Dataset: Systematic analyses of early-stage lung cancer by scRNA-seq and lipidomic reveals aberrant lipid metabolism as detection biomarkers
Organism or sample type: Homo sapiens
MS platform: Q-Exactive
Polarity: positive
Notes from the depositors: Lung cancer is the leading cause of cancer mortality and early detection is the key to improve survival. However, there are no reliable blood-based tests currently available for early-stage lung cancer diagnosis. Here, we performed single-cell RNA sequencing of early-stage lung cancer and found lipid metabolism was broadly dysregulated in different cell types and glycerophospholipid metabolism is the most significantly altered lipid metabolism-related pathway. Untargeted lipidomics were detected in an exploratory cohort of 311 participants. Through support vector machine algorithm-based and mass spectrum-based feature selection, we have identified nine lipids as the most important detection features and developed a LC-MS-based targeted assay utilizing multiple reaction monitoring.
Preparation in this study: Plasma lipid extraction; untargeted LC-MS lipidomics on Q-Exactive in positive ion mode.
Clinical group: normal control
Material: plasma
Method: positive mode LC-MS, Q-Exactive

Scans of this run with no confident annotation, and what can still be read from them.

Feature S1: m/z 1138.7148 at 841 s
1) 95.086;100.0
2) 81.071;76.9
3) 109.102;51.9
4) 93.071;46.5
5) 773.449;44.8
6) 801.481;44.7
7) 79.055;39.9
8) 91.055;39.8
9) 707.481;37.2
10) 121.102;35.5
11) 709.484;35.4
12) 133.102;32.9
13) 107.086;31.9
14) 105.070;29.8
Low-mass fragments fit 109.102 C8H13+, 95.086 C7H11+, 81.071 C6H9+. No formula scored well. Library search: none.

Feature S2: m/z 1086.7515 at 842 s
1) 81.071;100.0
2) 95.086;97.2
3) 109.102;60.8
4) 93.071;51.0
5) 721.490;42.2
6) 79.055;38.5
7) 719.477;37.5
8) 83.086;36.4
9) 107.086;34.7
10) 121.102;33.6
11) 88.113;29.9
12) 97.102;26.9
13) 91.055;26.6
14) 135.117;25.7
Low-mass fragments fit 109.102 C8H13+, 95.086 C7H11+, 81.071 C6H9+. No formula scored well. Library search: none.

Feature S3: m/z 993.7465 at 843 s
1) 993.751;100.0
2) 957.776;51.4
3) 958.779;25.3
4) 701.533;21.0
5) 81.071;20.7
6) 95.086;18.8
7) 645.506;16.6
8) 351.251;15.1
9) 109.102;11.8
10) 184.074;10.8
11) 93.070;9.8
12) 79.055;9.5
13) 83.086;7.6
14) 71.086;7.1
Mass differences fit HCl to 957.776. Low-mass fragments fit 109.102 C8H13+, 95.086 C7H11+, 81.071 C6H9+. No formula scored well. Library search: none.

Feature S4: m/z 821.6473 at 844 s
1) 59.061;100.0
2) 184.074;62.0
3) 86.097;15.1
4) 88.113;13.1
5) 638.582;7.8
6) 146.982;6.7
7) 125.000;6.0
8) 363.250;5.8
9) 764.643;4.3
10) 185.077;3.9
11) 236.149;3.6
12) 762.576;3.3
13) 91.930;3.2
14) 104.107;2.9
Ion C46H91N2NaO6P+, likely [M+Na]+ of C46H91N2O6P; structure open.

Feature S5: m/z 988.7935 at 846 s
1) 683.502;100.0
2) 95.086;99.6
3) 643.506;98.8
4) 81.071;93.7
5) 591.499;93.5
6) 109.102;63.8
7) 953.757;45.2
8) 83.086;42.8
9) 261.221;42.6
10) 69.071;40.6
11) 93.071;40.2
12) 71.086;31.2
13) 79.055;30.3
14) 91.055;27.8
Mass differences fit H2O + NH3 to 953.757. Low-mass fragments fit 109.102 C8H13+, 95.086 C7H11+, 81.071 C6H9+. No formula scored well. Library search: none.

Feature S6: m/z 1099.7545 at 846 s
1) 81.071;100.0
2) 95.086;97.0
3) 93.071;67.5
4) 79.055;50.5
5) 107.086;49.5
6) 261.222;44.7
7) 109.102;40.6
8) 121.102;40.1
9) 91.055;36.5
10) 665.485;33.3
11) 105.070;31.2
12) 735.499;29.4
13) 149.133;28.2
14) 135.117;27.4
Low-mass fragments fit 95.086 C7H11+, 93.071 C7H9+, 81.071 C6H9+. No formula scored well. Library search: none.

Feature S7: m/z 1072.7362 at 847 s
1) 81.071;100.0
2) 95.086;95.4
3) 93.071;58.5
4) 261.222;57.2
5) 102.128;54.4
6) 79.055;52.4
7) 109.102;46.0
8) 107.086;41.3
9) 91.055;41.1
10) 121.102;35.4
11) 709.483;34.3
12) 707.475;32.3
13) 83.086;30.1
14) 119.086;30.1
Low-mass fragments fit 95.086 C7H11+, 93.071 C7H9+, 81.071 C6H9+. No formula scored well. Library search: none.

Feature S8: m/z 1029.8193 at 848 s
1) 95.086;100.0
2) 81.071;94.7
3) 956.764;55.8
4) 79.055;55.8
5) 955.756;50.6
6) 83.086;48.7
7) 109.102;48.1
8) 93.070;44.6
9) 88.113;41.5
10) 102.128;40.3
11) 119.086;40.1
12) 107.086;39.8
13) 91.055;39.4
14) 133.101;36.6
Low-mass fragments fit 95.086 C7H11+, 81.071 C6H9+, 79.055 C6H7+. No formula scored well. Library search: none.

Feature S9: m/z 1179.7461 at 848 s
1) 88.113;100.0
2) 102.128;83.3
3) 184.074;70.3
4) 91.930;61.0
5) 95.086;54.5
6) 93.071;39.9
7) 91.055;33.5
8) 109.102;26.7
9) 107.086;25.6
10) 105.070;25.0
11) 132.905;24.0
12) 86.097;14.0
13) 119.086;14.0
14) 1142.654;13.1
Low-mass fragments fit 102.128 C6H16N+, 95.086 C7H11+, 88.113 C5H14N+. No formula scored well. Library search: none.

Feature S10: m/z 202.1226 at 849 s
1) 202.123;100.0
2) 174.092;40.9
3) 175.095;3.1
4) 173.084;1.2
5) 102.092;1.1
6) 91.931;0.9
Mass differences fit C2H4 to 174.092. Tentatively 6-ethoxy-2,4-dimethylquinoline, CCOc1ccc2nc(C)cc(C)c2c1 (C13H15NO, [M+H]+).
Ranked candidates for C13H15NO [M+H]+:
- 6-ethoxy-2,4-dimethylquinoline, CCOc1ccc2nc(C)cc(C)c2c1 (0.66)
- something else (0.34)

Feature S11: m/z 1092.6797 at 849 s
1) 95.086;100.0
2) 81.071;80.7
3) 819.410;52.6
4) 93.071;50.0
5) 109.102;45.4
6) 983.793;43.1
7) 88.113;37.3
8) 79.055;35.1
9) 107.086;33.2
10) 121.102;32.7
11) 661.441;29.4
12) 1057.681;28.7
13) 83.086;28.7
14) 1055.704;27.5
Low-mass fragments fit 95.086 C7H11+, 93.071 C7H9+, 81.071 C6H9+. No formula scored well. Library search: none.

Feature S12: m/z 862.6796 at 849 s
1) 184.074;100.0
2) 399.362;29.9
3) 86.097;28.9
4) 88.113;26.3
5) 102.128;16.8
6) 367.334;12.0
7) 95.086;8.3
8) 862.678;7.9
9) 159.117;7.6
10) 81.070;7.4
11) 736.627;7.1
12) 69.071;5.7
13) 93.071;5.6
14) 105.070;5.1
Best ion formula, uncertain: C48H94N3NaO6P+. Another ion of the same compound would help confirm this.

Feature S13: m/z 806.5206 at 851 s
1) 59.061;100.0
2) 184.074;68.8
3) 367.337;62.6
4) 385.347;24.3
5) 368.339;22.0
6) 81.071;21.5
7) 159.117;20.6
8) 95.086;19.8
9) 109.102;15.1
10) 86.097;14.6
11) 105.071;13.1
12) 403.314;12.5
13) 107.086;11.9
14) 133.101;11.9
Low-mass fragments fit 95.086 C7H11+, 81.071 C6H9+, 59.061 C2H7N2+. No formula scored well. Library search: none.

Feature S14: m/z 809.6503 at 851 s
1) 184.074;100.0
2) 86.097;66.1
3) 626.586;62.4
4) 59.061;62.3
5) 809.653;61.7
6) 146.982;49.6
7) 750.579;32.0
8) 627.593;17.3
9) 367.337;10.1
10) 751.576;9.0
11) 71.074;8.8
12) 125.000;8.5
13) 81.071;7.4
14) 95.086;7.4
Mass differences fit C3H9N to 750.579. Best ion formula, uncertain: C45H91N2NaO6P+.

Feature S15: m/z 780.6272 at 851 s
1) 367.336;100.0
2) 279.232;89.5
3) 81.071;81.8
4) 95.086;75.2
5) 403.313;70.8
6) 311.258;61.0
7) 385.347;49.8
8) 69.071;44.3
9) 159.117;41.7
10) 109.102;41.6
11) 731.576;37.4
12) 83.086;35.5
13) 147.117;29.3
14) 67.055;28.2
Low-mass fragments fit 95.086 C7H11+, 81.071 C6H9+, 69.071 C5H9+. No formula scored well. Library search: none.

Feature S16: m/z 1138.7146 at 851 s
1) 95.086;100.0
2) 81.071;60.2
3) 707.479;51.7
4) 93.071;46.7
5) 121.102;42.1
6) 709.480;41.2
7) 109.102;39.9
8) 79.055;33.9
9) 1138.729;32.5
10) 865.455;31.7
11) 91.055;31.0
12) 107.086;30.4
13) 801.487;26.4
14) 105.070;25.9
Low-mass fragments fit 95.086 C7H11+, 93.071 C7H9+, 81.071 C6H9+. No formula scored well. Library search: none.

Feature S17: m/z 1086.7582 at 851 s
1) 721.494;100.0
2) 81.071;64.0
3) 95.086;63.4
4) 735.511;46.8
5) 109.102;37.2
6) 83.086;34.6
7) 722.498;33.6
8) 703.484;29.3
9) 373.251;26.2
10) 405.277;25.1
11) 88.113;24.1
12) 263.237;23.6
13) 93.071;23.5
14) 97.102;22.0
Low-mass fragments fit 109.102 C8H13+, 95.086 C7H11+, 81.071 C6H9+. No formula scored well. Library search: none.

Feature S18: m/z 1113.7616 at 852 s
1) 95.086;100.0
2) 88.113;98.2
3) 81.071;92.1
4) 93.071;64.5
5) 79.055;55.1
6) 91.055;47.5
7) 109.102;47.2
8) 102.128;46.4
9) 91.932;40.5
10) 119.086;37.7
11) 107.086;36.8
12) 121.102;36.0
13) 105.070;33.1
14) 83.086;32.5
Low-mass fragments fit 95.086 C7H11+, 88.113 C5H14N+, 81.071 C6H9+. No formula scored well. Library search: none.

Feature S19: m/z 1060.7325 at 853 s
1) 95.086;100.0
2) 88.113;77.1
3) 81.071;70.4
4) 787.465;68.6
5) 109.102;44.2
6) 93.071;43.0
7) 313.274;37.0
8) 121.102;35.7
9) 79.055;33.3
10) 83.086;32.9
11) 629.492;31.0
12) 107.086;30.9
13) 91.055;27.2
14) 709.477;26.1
Low-mass fragments fit 95.086 C7H11+, 88.113 C5H14N+, 81.071 C6H9+. No formula scored well. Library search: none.

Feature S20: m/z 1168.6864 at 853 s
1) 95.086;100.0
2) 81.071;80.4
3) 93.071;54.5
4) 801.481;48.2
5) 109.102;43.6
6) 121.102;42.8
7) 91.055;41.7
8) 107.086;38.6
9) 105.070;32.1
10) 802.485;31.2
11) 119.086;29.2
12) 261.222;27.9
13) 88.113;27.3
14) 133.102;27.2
Low-mass fragments fit 95.086 C7H11+, 93.071 C7H9+, 81.071 C6H9+. No formula scored well. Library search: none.

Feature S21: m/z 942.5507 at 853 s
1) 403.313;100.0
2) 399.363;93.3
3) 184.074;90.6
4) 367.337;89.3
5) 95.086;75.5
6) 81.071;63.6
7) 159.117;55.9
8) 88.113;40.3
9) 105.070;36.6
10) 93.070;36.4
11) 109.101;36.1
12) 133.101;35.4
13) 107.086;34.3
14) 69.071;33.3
Low-mass fragments fit 95.086 C7H11+, 88.113 C5H14N+, 81.071 C6H9+. No formula scored well. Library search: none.

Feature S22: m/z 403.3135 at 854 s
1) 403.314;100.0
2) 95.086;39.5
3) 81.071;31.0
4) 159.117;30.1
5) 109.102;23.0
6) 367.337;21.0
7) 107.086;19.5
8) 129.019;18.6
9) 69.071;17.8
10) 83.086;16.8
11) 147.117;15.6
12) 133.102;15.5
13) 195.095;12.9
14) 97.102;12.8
Low-mass fragments fit 159.117 C12H15+, 95.086 C7H11+, 81.071 C6H9+. No formula scored well. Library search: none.

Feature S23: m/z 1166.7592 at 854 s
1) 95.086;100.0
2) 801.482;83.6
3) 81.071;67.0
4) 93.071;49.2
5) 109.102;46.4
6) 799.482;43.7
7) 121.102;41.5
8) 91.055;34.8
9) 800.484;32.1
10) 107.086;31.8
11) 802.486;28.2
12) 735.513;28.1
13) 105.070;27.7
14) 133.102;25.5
Low-mass fragments fit 95.086 C7H11+, 93.071 C7H9+, 81.071 C6H9+. No formula scored well. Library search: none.

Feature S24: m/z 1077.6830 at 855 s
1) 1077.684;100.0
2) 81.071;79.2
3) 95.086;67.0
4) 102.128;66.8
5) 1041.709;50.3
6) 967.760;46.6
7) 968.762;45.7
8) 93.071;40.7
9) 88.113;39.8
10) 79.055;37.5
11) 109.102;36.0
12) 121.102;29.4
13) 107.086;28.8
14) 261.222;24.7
Mass differences fit HCl to 1041.709. Low-mass fragments fit 102.128 C6H16N+, 95.086 C7H11+, 81.071 C6H9+. No formula scored well. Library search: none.

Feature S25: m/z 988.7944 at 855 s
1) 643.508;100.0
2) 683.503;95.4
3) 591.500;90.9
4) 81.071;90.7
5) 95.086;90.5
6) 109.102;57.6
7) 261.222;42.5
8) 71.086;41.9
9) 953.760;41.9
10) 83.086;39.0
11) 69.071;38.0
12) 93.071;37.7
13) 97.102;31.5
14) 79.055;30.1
Mass differences fit H2O + NH3 to 953.760. Low-mass fragments fit 109.102 C8H13+, 95.086 C7H11+, 81.071 C6H9+. No formula scored well. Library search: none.

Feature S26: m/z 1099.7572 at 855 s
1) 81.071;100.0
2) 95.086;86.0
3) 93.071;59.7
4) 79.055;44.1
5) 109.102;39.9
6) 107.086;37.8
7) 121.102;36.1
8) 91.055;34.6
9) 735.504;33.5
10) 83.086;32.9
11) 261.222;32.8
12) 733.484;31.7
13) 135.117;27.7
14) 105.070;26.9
Low-mass fragments fit 95.086 C7H11+, 93.071 C7H9+, 81.071 C6H9+. No formula scored well. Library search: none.

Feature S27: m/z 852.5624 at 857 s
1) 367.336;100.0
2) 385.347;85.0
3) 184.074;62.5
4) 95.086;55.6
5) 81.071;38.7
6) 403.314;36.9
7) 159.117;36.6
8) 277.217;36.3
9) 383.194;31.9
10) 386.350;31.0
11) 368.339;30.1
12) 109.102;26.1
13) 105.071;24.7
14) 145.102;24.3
Low-mass fragments fit 159.117 C12H15+, 95.086 C7H11+, 81.071 C6H9+. No formula scored well. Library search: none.

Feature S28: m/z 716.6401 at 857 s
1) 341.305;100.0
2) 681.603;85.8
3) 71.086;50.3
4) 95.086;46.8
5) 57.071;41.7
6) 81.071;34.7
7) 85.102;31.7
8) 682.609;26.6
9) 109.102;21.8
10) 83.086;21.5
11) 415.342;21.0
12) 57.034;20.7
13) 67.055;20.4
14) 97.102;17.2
Mass differences fit H2O + NH3 to 681.603. Tentatively CCCCCCCCCCCCCCCCCC(=O)OCC(O)COCC(CO)OC(=O)CCCCCCCCCCCCCCCCC or a related isomer (C42H82O7, [M+NH4]+).
Ranked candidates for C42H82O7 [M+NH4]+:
- CCCCCCCCCCCCCCCCCC(=O)OCC(O)COCC(O)COC(=O)CCCCCCCCCCCCCCCCC (0.09)
- CCCCCCCCCCCCCCCCCC(=O)OCC(COCC(O)CO)OC(=O)CCCCCCCCCCCCCCCCC (0.07)
- CCCCCCCCCCCCCCCCCC(=O)OCC(O)COCC(CO)OC(=O)CCCCCCCCCCCCCCCCC (0.05)
- CCCCCCCCCCCCCCCCCC(=O)OC(CO)COCC(CO)OC(=O)CCCCCCCCCCCCCCCCC (0.03)
- something else (0.76)

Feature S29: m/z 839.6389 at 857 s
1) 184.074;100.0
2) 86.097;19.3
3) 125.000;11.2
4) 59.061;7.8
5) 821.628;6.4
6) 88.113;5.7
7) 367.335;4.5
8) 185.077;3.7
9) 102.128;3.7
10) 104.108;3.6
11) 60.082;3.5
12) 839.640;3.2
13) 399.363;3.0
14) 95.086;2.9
Low-mass fragments fit 88.113 C5H14N+, 86.097 C5H12N+, 59.061 C2H7N2+. No formula scored well. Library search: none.
